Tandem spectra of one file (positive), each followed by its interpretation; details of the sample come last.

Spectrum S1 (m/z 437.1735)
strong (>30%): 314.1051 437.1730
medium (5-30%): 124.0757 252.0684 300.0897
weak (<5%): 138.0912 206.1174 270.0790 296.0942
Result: Unassigned. Observed at 3.1 min.

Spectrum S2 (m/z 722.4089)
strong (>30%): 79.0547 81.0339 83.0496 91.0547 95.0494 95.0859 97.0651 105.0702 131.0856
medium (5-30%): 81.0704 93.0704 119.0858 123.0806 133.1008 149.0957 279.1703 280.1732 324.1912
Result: Fragments with one fitting formula: 133.1008 C10H13+, 131.0856 C10H11+, 119.0858 C9H11+, 105.0702 C8H9+, 95.0859 C7H11+, 93.0704 C7H9+, 91.0547 C7H7+, 81.0704 C6H9+, 79.0547 C6H7+. Commonly read as 91.0547 (benzyl or tropylium), though other structures fit. Observed at 3.1 min.

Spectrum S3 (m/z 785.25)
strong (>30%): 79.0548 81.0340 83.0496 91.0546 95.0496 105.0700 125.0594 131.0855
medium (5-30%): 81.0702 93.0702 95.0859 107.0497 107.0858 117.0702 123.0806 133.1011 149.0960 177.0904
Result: Fragments with one fitting formula: 133.1011 C10H13+, 131.0855 C10H11+, 117.0702 C9H9+, 107.0858 C8H11+, 105.0700 C8H9+, 95.0859 C7H11+, 93.0702 C7H9+, 91.0546 C7H7+, 81.0702 C6H9+, 81.0340 C5H5O+, 79.0548 C6H7+. Commonly read as 91.0546 (benzyl or tropylium), though other structures fit. Observed at 3.1 min.

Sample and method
Organism: Homo sapiens
Acquired on: Q Exactive
Material: feces
Method: Q Exactive
Study: AMG SeedGrant
MassIVE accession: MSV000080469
